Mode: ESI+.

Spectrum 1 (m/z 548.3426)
[picco 414.2922: 97 | picco 413.2892: 795 (C23H41O6+ (loss of C4H9NO4)) | picco 399.2733: 551 (C22H39O6+ (loss of C5H11NO4)) | picco 386.2613: 99 | picco 385.2579: 999 (C21H37O6+ (loss of C6H13NO4)) | picco 303.1070: 370 (C13H19O8+) | picco 299.2574: 100 (C18H35O3+) | picco 285.2420: 799 (C17H33O3+) | picco 211.2053: 169 (C14H27O+) | picco 203.0912: 285 (C9H15O5+) | picco 189.0756: 189 (C8H13O5+) | picco 185.0807: 249 (C9H13O4+) | picco 175.0599: 332 (C7H11O5+) | picco 147.0650: 150 (C6H11O4+) | picco 129.0544: 294 (C6H9O3+) | picco 115.0388: 207 (C5H7O3+) | picco 111.0439: 332 (C6H7O2+) | picco 109.1011: 148 (C8H13+) | picco 101.0596: 258 (C5H9O2+) | picco 101.0233: 176 (C4H5O3+) | picco 97.1011: 110 (C7H13+) | picco 95.0854: 267 (C7H11+) | picco 87.0440: 136 (C4H7O2+) | picco 85.1002: 147 (C6H13+) | picco 83.0854: 129 (C6H11+) | picco 81.0689: 178 (C6H9+) | picco 71.0847: 230 (C5H11+) | picco 57.0694: 205 (C4H9+)]
ID: Ion formula probably C27H50NO10+. Confidence 0.86. RT 453 s.

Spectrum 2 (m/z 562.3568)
[picco 427.3048: 65 (C24H43O6+ (loss of C4H9NO4)) | picco 414.2927: 122 | picco 413.2892: 999 (C23H41O6+ (loss of C5H11NO4)) | picco 400.2772: 69 | picco 399.2734: 649 (C22H39O6+ (loss of C6H13NO4)) | picco 317.1227: 224 (C14H21O8+) | picco 285.2421: 583 (C17H33O3+) | picco 211.2055: 145 (C14H27O+) | picco 203.0912: 322 (C9H15O5+) | picco 189.0756: 164 (C8H13O5+) | picco 185.0807: 283 (C9H13O4+) | picco 171.0650: 104 (C8H11O4+) | picco 147.0650: 126 (C6H11O4+) | picco 129.0545: 249 (C6H9O3+) | picco 123.1167: 62 (C9H15+) | picco 115.0388: 205 (C5H7O3+) | picco 111.0439: 289 (C6H7O2+) | picco 109.1011: 103 (C8H13+) | picco 101.0596: 196 (C5H9O2+) | picco 97.1011: 72 (C7H13+) | picco 95.0854: 177 (C7H11+) | picco 87.0440: 149 (C4H7O2+) | picco 85.1011: 103 (C6H13+) | picco 83.0854: 66 (C6H11+) | picco 81.0698: 96 (C6H9+) | picco 71.0855: 157 (C5H11+) | picco 69.0699: 66 (C5H9+) | picco 57.0701: 157 (C4H9+)]
ID: Ion C28H52NO10+, likely [M+NH4]+ of C28H48O10; structure open. Confidence 0.88. RT 457 s.

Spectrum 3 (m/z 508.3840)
[picco 363.3099: 283 (C20H43O5+ (loss of C6H11NO3)) | picco 306.1638: 39 | picco 305.1591: 520 | picco 217.1069: 113 (C10H17O5+) | picco 195.1226: 125 (C8H19O5+) | picco 177.1121: 96 (C8H17O4+) | picco 173.0807: 999 (C8H13O4+) | picco 157.0858: 79 (C8H13O3+) | picco 155.0701: 336 (C8H11O3+) | picco 133.0858: 338 (C6H13O3+) | picco 130.0861: 54 | picco 129.0545: 56 (C6H9O3+) | picco 111.0439: 90 (C6H7O2+) | picco 101.0597: 66 (C5H9O2+) | picco 99.1168: 41 (C7H15+) | picco 97.1012: 52 (C7H13+) | picco 95.0854: 46 (C7H11+) | picco 89.0596: 814 (C4H9O2+) | picco 87.0440: 48 (C4H7O2+) | picco 85.1011: 232 (C6H13+) | picco 83.0854: 53 (C6H11+) | picco 81.0698: 54 (C6H9+) | picco 73.0648: 56 (C4H9O+) | picco 71.0855: 333 (C5H11+) | picco 69.0699: 52 (C5H9+) | picco 59.0493: 42 (C3H7O+) | picco 57.0701: 325 (C4H9+) | picco 55.0545: 40]
ID: [M+NH4]+ of C26H50O8; a weak lead is CCCCCCCCCCCCOCCOCCOCCOCCOC(=O)CCCCC(=O)O or something close to it. Confidence 0.62. RT 462 s.
Possible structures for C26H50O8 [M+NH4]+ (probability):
- 62% CCCCCCCCCCCCOCCOCCOCCOCCOC(=O)CCCCC(=O)O
- 38% other

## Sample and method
Source given for the study: built environment
Instrument: Q Exactive
This injection: surface location: stair_handrail; method: C18 positive ESI Q Exactive Plus; setting: office building; extract: 50% ethanol; material: metal surface swab
Data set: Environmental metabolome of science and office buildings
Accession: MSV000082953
